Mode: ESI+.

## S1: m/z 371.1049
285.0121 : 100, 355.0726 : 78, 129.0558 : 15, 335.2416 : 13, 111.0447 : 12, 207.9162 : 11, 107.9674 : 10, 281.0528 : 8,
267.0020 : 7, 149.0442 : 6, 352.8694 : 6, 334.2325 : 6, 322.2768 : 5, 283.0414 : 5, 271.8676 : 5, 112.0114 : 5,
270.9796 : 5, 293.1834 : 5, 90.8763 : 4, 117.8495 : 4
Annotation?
Likely siloxane background ion. Confidence 0.95. Retention 0.1 min.

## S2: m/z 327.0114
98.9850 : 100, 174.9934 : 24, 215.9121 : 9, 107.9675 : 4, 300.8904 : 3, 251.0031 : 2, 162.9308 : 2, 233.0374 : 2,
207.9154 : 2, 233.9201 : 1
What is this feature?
Best ion formula, uncertain: C9H19Cl3O4P+. Likely class: Organic phosphoric acids and derivatives. Confidence 0.88. Retention 0.1 min.
Possible structures for C9H18Cl3O4P [M+H]+ (probability): Tris(1-chloro-2-propyl)phosphate, CC(CCl)OP(=O)(OC(C)CCl)OC(C)CCl: 0.30 | Tris(2-chloropropyl) phosphate, CC(Cl)COP(=O)(OCC(C)Cl)OCC(C)Cl: 0.04 | something else: 0.66

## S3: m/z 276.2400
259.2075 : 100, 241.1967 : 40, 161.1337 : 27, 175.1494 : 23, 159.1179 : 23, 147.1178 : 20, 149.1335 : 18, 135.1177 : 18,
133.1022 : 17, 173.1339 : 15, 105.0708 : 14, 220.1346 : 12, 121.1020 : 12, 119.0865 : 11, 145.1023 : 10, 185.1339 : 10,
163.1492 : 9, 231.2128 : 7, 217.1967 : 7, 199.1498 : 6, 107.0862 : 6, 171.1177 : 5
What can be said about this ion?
Formula: undetermined. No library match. Retention 0.2 min.

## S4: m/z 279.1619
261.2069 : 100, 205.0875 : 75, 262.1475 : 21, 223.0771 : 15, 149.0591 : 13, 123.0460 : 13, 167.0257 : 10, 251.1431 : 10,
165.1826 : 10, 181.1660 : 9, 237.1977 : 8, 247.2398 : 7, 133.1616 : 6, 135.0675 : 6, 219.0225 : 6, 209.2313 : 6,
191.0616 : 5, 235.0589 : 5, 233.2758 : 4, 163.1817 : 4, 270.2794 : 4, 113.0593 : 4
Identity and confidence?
The ion is C16H23O4+. This scan alone may not settle the call. Some main peaks are unassigned, so the spectrum may be mixed. Retention 0.3 min.

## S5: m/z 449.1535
393.0891 : 100 C15H23O8P2+ (loss of C4H8), 337.0267 : 42 C11H15O8P2+ (loss of C8H16), 449.1513 : 25 precursor, 260.9943 : 16 C5H11O8P2+ (loss of C14H20), 128.9534 : 4, 144.8981 : 4, 431.9690 : 3, 103.0015 : 3,
378.2646 : 3, 362.0298 : 3, 228.2188 : 3, 160.8631 : 3, 252.8559 : 3, 148.1875 : 3
Annotation?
Best ion formula, uncertain: C19H31O8P2+. This scan alone may not settle the call. Confidence 0.60. Retention 0.4 min.
Possible structures for C19H30O8P2 [M+H]+ (probability): CC(C)(C)c1ccc(OP2(=O)OCC3(COP(=O)(O)OC3)CO2)c(C(C)(C)C)c1: 0.28 | something else: 0.72

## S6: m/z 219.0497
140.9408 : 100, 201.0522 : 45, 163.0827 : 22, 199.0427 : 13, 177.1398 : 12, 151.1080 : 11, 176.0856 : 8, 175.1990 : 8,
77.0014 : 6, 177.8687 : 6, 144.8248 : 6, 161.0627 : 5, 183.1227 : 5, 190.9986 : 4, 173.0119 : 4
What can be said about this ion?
Best ion formula, uncertain: C12H11O2S+. This scan alone may not settle the call. Some main peaks are unassigned, so the spectrum may be mixed. Retention 0.4 min.

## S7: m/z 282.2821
282.2816 : 100 precursor, 97.1021 : 44 C7H13+ (loss of C11H23NO), 247.2441 : 42 C18H31+ (loss of H2O + NH3), 114.0925 : 33 C6H12NO+ (loss of C12H24), 265.2553 : 32 C18H33O+ (loss of NH3), 111.1179 : 30 C8H15+ (loss of C10H21NO), 135.1180 : 26 C10H15+ (loss of C8H21NO), 95.0865 : 25 C7H11+ (loss of C11H25NO),
128.1081 : 22 C7H14NO+ (loss of C11H22), 100.0766 : 22 C5H10NO+ (loss of C13H26), 121.1022 : 21 C9H13+ (loss of C9H23NO), 109.1020 : 20 C8H13+ (loss of C10H23NO), 149.1336 : 20 C11H17+ (loss of C7H19NO), 125.0968 : 16 C8H13O+ (loss of C10H23N), 123.1179 : 15 C9H15+ (loss of C9H21NO), 142.1239 : 14 C8H16NO+ (loss of C10H20),
111.0813 : 13 C7H11O+ (loss of C11H25N), 139.1130 : 11 C9H15O+ (loss of C9H21N), 97.0656 : 11 C6H9O+ (loss of C12H27N), 177.1655 : 10, 107.0863 : 10 C8H11+ (loss of C10H25NO), 163.1499 : 10
Identity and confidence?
A weak lead: FA 18:1 amide, C18H35NO, [M+H]+. Confidence 0.53. Retention 0.6 min.

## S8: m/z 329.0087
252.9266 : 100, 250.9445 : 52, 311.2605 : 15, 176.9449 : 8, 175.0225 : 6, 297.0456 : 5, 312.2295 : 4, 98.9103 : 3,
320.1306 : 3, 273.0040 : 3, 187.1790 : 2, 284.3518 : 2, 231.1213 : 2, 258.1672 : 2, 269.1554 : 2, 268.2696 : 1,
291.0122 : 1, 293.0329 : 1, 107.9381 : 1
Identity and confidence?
Likely inorganic or metal-containing ion. Confidence 0.80. Retention 0.8 min.

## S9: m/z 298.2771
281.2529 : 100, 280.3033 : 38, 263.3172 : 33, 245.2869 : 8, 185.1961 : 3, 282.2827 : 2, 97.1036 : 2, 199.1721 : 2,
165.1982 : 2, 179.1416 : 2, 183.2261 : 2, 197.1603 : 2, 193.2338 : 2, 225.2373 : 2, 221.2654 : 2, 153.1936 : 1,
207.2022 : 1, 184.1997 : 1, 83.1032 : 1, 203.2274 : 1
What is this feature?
Best ion formula, uncertain: C18H36NO2+. Retention 0.8 min.

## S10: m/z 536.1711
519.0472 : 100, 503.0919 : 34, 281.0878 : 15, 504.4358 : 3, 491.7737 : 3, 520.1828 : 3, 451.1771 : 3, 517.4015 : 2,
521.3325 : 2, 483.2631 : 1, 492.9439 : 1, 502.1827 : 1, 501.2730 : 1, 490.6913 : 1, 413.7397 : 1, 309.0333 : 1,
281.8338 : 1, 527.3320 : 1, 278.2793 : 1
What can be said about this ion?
Likely siloxane background ion. This scan alone may not settle the call. Confidence 0.93. Retention 0.9 min.

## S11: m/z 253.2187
95.0865 : 100 C7H11+ (loss of C9H18O2), 109.1021 : 86 C8H13+ (loss of C8H16O2), 229.9258 : 65, 98.9850 : 60, 207.2126 : 55 C15H27+ (loss of CH2O2), 225.0672 : 53, 123.1175 : 49 C9H15+ (loss of C7H14O2), 236.0858 : 40,
138.9934 : 32, 135.1185 : 32 C10H15+ (loss of C6H14O2), 213.8481 : 29, 217.1937 : 29, 151.1116 : 29, 97.1021 : 21 C7H13+ (loss of C9H16O2), 111.1183 : 21 C8H15+ (loss of C8H14O2), 161.0594 : 20,
137.1336 : 20 C10H17+ (loss of C6H12O2), 151.1490 : 18 C11H19+ (loss of C5H10O2), 169.9497 : 17
Which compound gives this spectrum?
Best ion formula, uncertain: C16H29O2+. Confidence 0.56. Retention 0.9 min.

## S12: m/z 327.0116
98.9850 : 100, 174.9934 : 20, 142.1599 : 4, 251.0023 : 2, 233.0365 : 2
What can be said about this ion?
Best ion formula, uncertain: C9H19Cl3O4P+. Confidence 0.80. Retention 1.1 min.
Possible structures for C9H18Cl3O4P [M+H]+ (probability): Tris(2-chloropropyl) phosphate, CC(Cl)COP(=O)(OCC(C)Cl)OCC(C)Cl: 0.38 | Tris(1-chloro-2-propyl)phosphate, CC(CCl)OP(=O)(OC(C)CCl)OC(C)CCl: 0.17 | bis(1-chloropropan-2-yl) 2-chloropropyl phosphate, CC(Cl)COP(=O)(OC(C)CCl)OC(C)CCl: 0.06 | 1-chloropropan-2-yl bis(2-chloropropyl) phosphate, CC(Cl)COP(=O)(OCC(C)Cl)OC(C)CCl: 0.04 | Tris(3-chloropropyl) phosphate, O=P(OCCCCl)(OCCCCl)OCCCCl: 0.04 | something else: 0.31

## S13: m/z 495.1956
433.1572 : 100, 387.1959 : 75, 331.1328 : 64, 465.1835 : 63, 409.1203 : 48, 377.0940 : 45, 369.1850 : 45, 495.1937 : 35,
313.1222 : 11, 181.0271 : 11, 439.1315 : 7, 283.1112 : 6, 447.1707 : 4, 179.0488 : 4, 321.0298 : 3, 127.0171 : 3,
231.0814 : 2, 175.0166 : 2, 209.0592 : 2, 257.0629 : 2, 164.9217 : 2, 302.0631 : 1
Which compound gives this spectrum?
Neutral losses: CH2O to 465.1835. Formula candidates: C21H37O9P2+, score 0.77. If right, neutral C21H36O9P2, [M+H]+. Assuming C21H37O9P2+: main product ions: 465.1835 C20H35O8P2+, 439.1315 C17H29O9P2+, 433.1572 C19H31O7P2+, 409.1203 C16H27O8P2+, 387.1959 C19H32O6P+, 377.0940 C15H23O7P2+, 369.1850 C19H30O5P+, 331.1328 C15H24O6P+, 313.1222 C15H22O5P+, 283.1112 C14H20O4P+, 181.0271 C5H10O5P+, 179.0488 C6H12O4P+. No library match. Retention 1.1 min.

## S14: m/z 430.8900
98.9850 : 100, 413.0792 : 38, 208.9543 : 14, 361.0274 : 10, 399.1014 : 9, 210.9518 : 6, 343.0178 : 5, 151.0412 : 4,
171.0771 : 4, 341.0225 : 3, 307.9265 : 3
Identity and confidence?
Likely inorganic or metal-containing ion. Confidence 0.80. Retention 1.2 min.

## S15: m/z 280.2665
280.2660 : 100 precursor, 263.2392 : 66 C18H31O+ (loss of NH3), 245.2286 : 52 C18H29+ (loss of H2O + NH3), 109.1022 : 12 C8H13+ (loss of C10H21NO), 95.0864 : 12 C7H11+ (loss of C11H23NO), 263.2027 : 11, 123.1180 : 9 C9H15+ (loss of C9H19NO), 165.1651 : 8 C12H21+ (loss of C6H13NO),
114.0924 : 8 C6H12NO+ (loss of C12H22), 135.1180 : 7 C10H15+ (loss of C8H19NO), 179.1811 : 7 C13H23+ (loss of C5H11NO), 128.1080 : 7 C7H14NO+ (loss of C11H20), 147.1180 : 7 C11H15+ (loss of C7H19NO), 163.1495 : 6 C12H19+ (loss of C6H15NO), 149.1337 : 6 C11H17+ (loss of C7H17NO), 97.1020 : 6 C7H13+ (loss of C11H21NO),
121.1022 : 6 C9H13+ (loss of C9H21NO), 133.1023 : 6 C10H13+ (loss of C8H21NO), 151.1494 : 5 C11H19+ (loss of C7H15NO), 137.1335 : 5 C10H17+ (loss of C8H17NO), 161.1337 : 5, 175.1496 : 5
Which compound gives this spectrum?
Ion C18H34NO+, likely [M+H]+ of C18H33NO; structure open. Confidence 0.85. Retention 1.2 min.

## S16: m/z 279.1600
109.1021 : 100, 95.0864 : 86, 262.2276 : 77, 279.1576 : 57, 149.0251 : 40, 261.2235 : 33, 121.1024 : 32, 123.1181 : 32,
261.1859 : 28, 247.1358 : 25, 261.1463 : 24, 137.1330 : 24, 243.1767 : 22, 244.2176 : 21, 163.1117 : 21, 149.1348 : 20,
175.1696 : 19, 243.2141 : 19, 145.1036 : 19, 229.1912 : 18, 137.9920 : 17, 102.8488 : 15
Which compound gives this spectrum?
Ion C16H23O4+, likely [M+H]+ of C16H22O4; structure open. Retention 1.3 min.

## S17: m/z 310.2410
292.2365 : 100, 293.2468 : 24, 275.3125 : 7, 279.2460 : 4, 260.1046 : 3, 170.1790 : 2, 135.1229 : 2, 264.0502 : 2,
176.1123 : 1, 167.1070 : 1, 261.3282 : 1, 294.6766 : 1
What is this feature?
The ion is C18H32NO3+. This scan alone may not settle the call. Some main peaks are unassigned, so the spectrum may be mixed. Retention 1.6 min.

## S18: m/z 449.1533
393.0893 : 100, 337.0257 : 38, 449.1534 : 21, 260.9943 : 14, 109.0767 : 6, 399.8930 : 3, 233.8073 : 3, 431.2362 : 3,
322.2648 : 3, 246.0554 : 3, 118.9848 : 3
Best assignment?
Neutral losses: C4H8 to 393.0893. By mass alone: 109.0767 C6H9N2+. Formula candidates: C20H25N4O6S+, score 0.29. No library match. Retention 1.6 min.

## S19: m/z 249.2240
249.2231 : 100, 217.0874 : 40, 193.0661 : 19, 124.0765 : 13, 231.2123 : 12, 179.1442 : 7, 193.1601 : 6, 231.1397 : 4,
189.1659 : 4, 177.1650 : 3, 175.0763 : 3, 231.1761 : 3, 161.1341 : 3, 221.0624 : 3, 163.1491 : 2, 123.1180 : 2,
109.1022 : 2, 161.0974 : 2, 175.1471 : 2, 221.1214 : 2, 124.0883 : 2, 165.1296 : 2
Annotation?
Best ion formula, uncertain: C17H29O+. This scan alone may not settle the call. Retention 1.9 min.

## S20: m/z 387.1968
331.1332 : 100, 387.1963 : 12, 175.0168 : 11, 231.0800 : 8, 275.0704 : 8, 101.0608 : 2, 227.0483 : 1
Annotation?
Neutral losses: C4H8 to 331.1332. Formula candidates: C19H32O6P+, score 0.42. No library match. Retention 2.0 min.

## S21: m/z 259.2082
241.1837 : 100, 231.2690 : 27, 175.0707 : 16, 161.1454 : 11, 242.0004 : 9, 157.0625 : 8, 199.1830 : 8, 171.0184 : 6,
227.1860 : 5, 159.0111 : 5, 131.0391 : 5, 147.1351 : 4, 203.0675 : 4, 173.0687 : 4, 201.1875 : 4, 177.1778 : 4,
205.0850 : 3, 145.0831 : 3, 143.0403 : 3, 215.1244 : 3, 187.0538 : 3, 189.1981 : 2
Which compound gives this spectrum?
Best ion formula, uncertain: C18H27O+. This scan alone may not settle the call. Some main peaks are unassigned, so the spectrum may be mixed. Retention 2.1 min.

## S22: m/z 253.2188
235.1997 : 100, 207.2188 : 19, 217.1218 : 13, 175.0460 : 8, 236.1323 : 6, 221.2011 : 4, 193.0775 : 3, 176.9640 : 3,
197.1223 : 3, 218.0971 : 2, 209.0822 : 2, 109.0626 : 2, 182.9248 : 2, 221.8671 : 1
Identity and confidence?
Best ion formula, uncertain: C16H29O2+. This scan alone may not settle the call. Some main peaks are unassigned, so the spectrum may be mixed. Retention 2.1 min.

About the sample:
Species: Mus musculus
MS platform: LTQ Orbitrap Velos
Preparation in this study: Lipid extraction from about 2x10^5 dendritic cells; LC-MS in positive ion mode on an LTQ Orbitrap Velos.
Sample: time: 12 h; material: dendritic cells; method: lipidomics, positive mode, LTQ Orbitrap Velos; treatment: mock inoculum
Dataset: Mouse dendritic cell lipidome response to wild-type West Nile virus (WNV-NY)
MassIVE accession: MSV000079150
